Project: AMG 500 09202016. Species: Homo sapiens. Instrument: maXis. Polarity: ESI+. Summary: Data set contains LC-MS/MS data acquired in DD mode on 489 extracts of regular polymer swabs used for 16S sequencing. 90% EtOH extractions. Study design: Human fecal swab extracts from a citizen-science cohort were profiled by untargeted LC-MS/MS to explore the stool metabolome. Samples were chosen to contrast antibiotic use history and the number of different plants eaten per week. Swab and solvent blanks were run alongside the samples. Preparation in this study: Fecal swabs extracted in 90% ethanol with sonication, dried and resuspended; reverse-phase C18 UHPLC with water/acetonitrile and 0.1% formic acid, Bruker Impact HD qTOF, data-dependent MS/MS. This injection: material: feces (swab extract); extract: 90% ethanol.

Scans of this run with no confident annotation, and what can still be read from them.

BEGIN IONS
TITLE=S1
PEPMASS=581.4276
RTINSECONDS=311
89.060 6 C4H9O2+
133.087 6 C6H13O3+
177.112 2
255.234 100 C16H31O2+
256.237 16
257.238 2
521.311 1
579.353 14
END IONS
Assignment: Tentatively CCCCCCCCCCCCCC(=O)OCCOCCOCCOCCOCCOCCOCCOCCO or a related isomer (C30H60O10, [M+H]+). Likely class: Fatty Acyls. (p = 0.68).
Structure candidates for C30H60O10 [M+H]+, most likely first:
  CCCCCCCCCCCCCC(=O)OCCOCCOCCOCCOCCOCCOCCOCCO (68%)
  other (32%)

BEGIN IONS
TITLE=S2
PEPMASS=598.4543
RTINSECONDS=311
89.060 4 C4H9O2+
103.039 2
133.087 6 C6H13O3+
177.113 3
255.234 100 C16H31O2+
256.236 17
257.241 2
299.260 2
387.309 1
581.425 4 C30H61O10+ loss of NH3
582.424 1
598.457 4 C30H64NO10+ precursor
END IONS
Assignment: [M+NH4]+ of C30H60O10; probably CCCCCCCCCCCCCC(=O)OCCOCCOCCOCCOCCOCCOCCOCCO or a near isomer. Likely class: Fatty Acyls. (p = 0.74).
Structure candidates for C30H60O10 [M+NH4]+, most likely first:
  CCCCCCCCCCCCCC(=O)OCCOCCOCCOCCOCCOCCOCCOCCO (74%)
  other (26%)

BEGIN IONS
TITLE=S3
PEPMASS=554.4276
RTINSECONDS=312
89.059 4
133.087 3
177.113 2
255.234 100 C16H31O2+
256.237 16
257.239 1
537.403 5 C28H57O9+ loss of NH3
538.404 2
554.429 2 C28H60NO9+ precursor
END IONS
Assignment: [M+NH4]+ of C28H56O9; probably CCCCCCCCCCCCCC(=O)OCCOCCOCCOCCOCCOCCOCCO or a near isomer. (p = 0.74).
Structure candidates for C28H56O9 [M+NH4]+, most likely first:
  CCCCCCCCCCCCCC(=O)OCCOCCOCCOCCOCCOCCOCCO (74%)
  other (26%)

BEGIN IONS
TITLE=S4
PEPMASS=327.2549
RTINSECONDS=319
81.043 12
81.070 98 C6H9+
83.086 19 C6H11+
95.086 88 C7H11+
107.087 11 C8H11+
109.103 98 C8H13+
123.117 34 C9H15+
124.119 19
125.136 24
127.113 11 C8H15O+
137.136 66
138.142 15
151.149 21 C11H19+
153.130 11
167.094 11
207.212 100 C15H27+
208.224 14
275.276 12
END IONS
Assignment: Best ion formula, uncertain: C19H35O4+. (p = 0.80)

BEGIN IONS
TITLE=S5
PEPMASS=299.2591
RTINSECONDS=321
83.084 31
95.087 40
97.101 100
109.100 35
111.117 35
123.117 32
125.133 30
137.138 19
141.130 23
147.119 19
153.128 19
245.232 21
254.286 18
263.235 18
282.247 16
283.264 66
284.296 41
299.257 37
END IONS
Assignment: Composition C18H35O3+; not identified further.

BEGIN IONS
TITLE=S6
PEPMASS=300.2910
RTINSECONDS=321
81.071 26 C6H9+
83.086 35 C6H11+
85.103 16
95.087 44 C7H11+
97.102 100 C7H13+
109.102 15 C8H13+
111.118 56 C8H15+
123.118 29 C9H15+
125.133 33 C9H17+
141.131 24
245.228 31
253.248 24
263.237 14
281.254 14
282.280 17 C18H36NO+ loss of H2O
283.263 25 C18H35O2+ loss of NH3
284.296 83
300.290 87 C18H38NO2+ precursor
END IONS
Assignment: C18H38NO2+; most likely C18H37NO2 as [M+H]+. No structure assigned. (p = 0.85).
Structure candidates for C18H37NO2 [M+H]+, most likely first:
  Palmitoylethanolamide, CCCCCCCCCCCCCCCC(=O)NCCO (15%)
  other (85%)

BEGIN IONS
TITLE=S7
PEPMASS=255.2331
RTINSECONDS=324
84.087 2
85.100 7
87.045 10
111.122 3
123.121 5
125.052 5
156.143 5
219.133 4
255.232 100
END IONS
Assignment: C16H31O2+; most likely C16H30O2 as [M+H]+. No structure assigned.

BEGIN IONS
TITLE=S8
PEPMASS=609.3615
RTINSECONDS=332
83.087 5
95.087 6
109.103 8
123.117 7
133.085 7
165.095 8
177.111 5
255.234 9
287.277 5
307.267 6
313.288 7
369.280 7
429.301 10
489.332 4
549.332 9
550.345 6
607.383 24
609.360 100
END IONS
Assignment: Precursor loses C6H12O6 to 429.301. By mass alone: 109.103 C8H13+, 95.087 C7H11+, 83.087 C6H11+.

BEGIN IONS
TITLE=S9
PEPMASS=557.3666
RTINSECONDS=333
85.101 2 C6H13+
87.044 2 C4H7O2+
89.060 2 C4H9O2+
97.101 1 C7H13+
105.071 1 C8H9+
131.069 1 C6H11O3+
133.087 3 C6H13O3+
135.118 1 C10H15+
147.115 1
161.133 1 C12H17+
171.123 1
227.174 1
259.244 5 C19H31+
260.250 1
309.279 2
375.290 1 C22H40NaO3+
413.249 2 C20H38NaO7+
557.366 100 C28H54NaO9+ precursor
END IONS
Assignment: Tentatively CCCCCCCCCCCCCCCC(=O)OCCOCCOCCOCCOCCOCC(=O)O or a related isomer (C28H54O9, [M+Na]+). A better scan would help confirm this. (p = 0.62).
Structure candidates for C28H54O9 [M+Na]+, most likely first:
  CCCCCCCCCCCCCCCC(=O)OCCOCCOCCOCCOCCOCC(=O)O (62%)
  other (38%)

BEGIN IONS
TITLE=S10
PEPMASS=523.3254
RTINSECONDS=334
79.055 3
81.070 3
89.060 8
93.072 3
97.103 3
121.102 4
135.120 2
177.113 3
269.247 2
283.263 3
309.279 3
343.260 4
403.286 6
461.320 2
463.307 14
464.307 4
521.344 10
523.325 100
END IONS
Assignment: Precursor loses C2H4O2 to 463.307, C6H12O6 to 343.260. By mass alone: 97.103 C7H13+, 89.060 C4H9O2+, 79.055 C6H7+. Commonly read as 89.060 (polyethylene glycol unit), though other structures fit.

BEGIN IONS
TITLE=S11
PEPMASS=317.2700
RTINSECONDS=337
81.068 3
85.101 2
95.086 7 C7H11+
96.092 3
109.106 2
111.119 2
123.118 1
133.055 3
160.124 2
161.093 4
186.101 3
211.207 16 C14H27O+
217.193 2
255.185 3
255.233 100 C16H31O2+ loss of C2H6O2
256.236 18
258.145 2
262.835 3
END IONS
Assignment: [M+H]+ of C18H36O4; probably 2-(2-hydroxyethoxy)ethyl tetradecanoate, CCCCCCCCCCCCCC(=O)OCCOCCO or a near isomer. Likely class: Fatty Acyls. (p = 0.72).
Structure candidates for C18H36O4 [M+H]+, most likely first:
  2-(2-hydroxyethoxy)ethyl tetradecanoate, CCCCCCCCCCCCCC(=O)OCCOCCO (72%)
  other (28%)

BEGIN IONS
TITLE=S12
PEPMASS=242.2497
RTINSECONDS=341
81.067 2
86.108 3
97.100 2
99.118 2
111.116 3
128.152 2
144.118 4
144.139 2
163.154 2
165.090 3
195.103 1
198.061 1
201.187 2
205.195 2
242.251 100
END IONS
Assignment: Best ion formula, uncertain: C15H32NO+. A better scan would help confirm this.

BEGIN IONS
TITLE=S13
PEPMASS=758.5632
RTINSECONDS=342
89.060 6 C4H9O2+
103.040 2
133.087 6 C6H13O3+
171.139 9 C10H19O2+
177.114 4 C8H17O4+
199.171 9 C12H23O2+
200.172 1
221.138 1
283.265 100 C18H35O2+
284.268 20
285.273 2
399.328 1
415.343 2
741.538 6 C38H77O13+ loss of NH3
742.539 2
756.549 6
758.562 16 C38H80NO13+ precursor
END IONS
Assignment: Tentatively CCCCCCCCCCCCCCCC(=O)OCCOCCOCCOCCOCCOCCOCCOCCOCCOCCOCCO or a related isomer (C38H76O13, [M+NH4]+). Likely class: Fatty Acyls. (p = 0.58).
Structure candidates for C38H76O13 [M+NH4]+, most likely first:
  CCCCCCCCCCCCCCCC(=O)OCCOCCOCCOCCOCCOCCOCCOCCOCCOCCOCCO (58%)
  other (42%)

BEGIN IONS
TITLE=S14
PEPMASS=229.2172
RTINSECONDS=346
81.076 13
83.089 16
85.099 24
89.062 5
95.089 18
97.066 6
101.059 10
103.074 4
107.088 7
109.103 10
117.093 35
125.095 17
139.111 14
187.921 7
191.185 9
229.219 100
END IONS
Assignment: C14H29O2+; most likely C14H28O2 as [M+H]+. No structure assigned. Much of the strong signal is not assigned to this ion.

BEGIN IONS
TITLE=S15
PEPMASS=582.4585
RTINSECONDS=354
89.060 3
133.087 4 C6H13O3+
177.114 2
283.265 100 C18H35O2+
284.268 17
285.269 1
565.432 5 C30H61O9+ loss of NH3
566.435 2
582.459 4 C30H64NO9+ precursor
END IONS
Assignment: [M+NH4]+ of C30H60O9; probably CCCCCCCCCCCCCCCC(=O)OCCOCCOCCOCCOCCOCCOCCO or a near isomer. Likely class: Fatty Acyls. (p = 0.75).
Structure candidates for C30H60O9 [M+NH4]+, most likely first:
  CCCCCCCCCCCCCCCC(=O)OCCOCCOCCOCCOCCOCCOCCO (75%)
  other (25%)

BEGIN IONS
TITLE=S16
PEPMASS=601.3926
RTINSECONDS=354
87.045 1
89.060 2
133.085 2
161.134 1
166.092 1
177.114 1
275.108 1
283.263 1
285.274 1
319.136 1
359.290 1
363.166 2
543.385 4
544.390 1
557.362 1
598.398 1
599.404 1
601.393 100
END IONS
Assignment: Composition C30H58NaO10+; not identified further. A better scan would help confirm this.

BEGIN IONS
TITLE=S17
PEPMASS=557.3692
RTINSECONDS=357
89.059 1 C4H9O2+
95.088 1
261.131 1
275.113 3
283.263 1 C18H35O2+
284.271 1
285.270 1
301.125 1
315.310 1
319.138 11
320.141 1
499.362 7
500.365 2
513.344 1
557.369 100 C28H54NaO9+ precursor
END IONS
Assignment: [M+Na]+ of C28H54O9; probably CCCCCCCCCCCCCCCC(=O)OCCOCCOCCOCCOCCOCC(=O)O or a near isomer. Likely class: Carboxylic acids and derivatives. (p = 0.73).
Structure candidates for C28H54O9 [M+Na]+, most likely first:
  CCCCCCCCCCCCCCCC(=O)OCCOCCOCCOCCOCCOCC(=O)O (73%)
  other (27%)

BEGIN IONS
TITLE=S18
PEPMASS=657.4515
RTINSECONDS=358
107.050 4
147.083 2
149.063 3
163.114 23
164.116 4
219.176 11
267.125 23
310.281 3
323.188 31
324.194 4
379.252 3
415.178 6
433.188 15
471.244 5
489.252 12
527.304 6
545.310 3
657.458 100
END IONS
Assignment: Best ion formula, uncertain: C34H66NaO10+. This ion alone may not settle the call.

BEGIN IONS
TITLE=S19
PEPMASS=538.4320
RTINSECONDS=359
89.059 3
133.087 3
177.113 2
283.264 100 C18H35O2+
284.268 18
285.272 2
311.297 1
521.406 3
522.409 2
END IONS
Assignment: [M+NH4]+ of C28H56O8; probably CCCCCCCCCCCCCCCC(=O)OCCOCCOCCOCCOCCOCCO or a near isomer. Likely class: Fatty Acyls. (p = 0.72).
Structure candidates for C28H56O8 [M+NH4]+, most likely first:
  CCCCCCCCCCCCCCCC(=O)OCCOCCOCCOCCOCCOCCO (72%)
  other (28%)

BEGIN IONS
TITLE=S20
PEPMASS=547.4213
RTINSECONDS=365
81.069 2
89.061 3
95.086 2
109.099 2
117.094 2
123.117 1
133.087 4
135.116 2
177.115 1
309.233 1
309.280 100 C20H37O2+
310.285 18
311.296 8 C20H39O2+
349.314 1
431.314 1
491.330 1
544.391 2
END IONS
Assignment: Tentatively CCCCCCCCC=CCCCCCCCC(=O)OCCOCCOCCOCCOCCOCCO or a related isomer (C30H58O8, [M+H]+). Likely class: Fatty Acyls. (p = 0.54).
Structure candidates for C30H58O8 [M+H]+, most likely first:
  CCCCCCCCC=CCCCCCCCC(=O)OCCOCCOCCOCCOCCOCCO (54%)
  other (46%)

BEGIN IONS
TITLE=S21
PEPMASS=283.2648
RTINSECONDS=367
79.054 4 C6H7+
81.069 10 C6H9+
83.086 4 C6H11+
85.102 4 C6H13+
91.056 3
95.087 13 C7H11+
97.103 5 C7H13+
109.103 6 C8H13+
111.116 6 C8H15+
121.103 4 C9H13+
123.116 5 C9H15+
147.116 4
149.132 4 C11H17+
163.149 3
246.234 5
264.244 4
265.253 3 C18H33O+ loss of H2O
283.264 100 C18H35O2+ precursor
END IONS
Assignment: C18H35O2+; most likely C18H34O2 as [M+H]+. No structure assigned. (p = 0.86)

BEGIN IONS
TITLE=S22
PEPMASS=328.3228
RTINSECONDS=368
83.085 9 C6H11+
85.066 3 C5H9O+
85.102 6 C6H13+
95.087 11 C7H11+
97.102 15 C7H13+
99.118 5 C7H15+
109.103 4 C8H13+
111.118 14 C8H15+
112.121 2
123.117 3 C9H15+
125.133 3 C9H17+
146.096 2
267.265 5
310.311 9 C20H40NO+ loss of H2O
311.295 27 C20H39O2+ loss of NH3
312.299 7
326.283 5
328.323 100 C20H42NO2+ precursor
END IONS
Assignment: [M+H]+ of C20H41NO2; probably NAE 18:0, CCCCCCCCCCCCCCCCCC(=O)NCCO or a near isomer. (p = 0.87).
Structure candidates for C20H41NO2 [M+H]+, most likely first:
  NAE 18:0, CCCCCCCCCCCCCCCCCC(=O)NCCO (48%)
  2-aminoethyl octadecanoate, CCCCCCCCCCCCCCCCCC(=O)OCCN (6%)
  other (46%)

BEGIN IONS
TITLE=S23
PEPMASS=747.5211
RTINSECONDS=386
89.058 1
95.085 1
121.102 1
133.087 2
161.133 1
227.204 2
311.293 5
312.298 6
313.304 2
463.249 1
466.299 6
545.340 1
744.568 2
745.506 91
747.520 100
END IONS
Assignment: Best ion formula, uncertain: C38H76NaO12+.

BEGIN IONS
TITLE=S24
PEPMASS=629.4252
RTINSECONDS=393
117.092 1 C6H13O2+
175.135 1 C9H19O3+
231.085 1 C8H16NaO6+
311.297 1 C20H39O2+
312.299 1
313.304 1
319.138 3
320.144 1
345.154 1
363.167 3
387.331 1
571.419 3
572.419 1
585.399 1
629.425 100 C32H62NaO10+ precursor
END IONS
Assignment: Tentatively CCCCCCCCCCCCCCCCCC(=O)OCCOCCOCCOCCOCCOCCOCC(=O)O or a related isomer (C32H62O10, [M+Na]+). (p = 0.62).
Structure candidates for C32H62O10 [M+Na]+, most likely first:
  CCCCCCCCCCCCCCCCCC(=O)OCCOCCOCCOCCOCCOCCOCC(=O)O (62%)
  polysorbate 60, CCCCCCCCCCCCCCCCCC(=O)OCCOCC(OCCO)C1OCC(OCCO)C1OCCO (5%)
  other (33%)

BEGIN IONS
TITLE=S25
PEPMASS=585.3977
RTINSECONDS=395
81.069 1
261.133 1
275.113 2
301.127 1
311.293 1 C20H39O2+
312.298 2
313.305 1
319.137 17
320.141 2
527.391 7 C28H56NaO7+ loss of C2H2O2
528.395 2
585.397 100 C30H58NaO9+ precursor
END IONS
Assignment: [M+Na]+ of C30H58O9; probably CCCCCCCCCCCCCCCCCC(=O)OCCOCCOCCOCCOCCOCC(=O)O or a near isomer. Likely class: Carboxylic acids and derivatives. (p = 0.71).
Structure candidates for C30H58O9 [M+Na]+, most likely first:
  CCCCCCCCCCCCCCCCCC(=O)OCCOCCOCCOCCOCCOCC(=O)O (71%)
  other (29%)
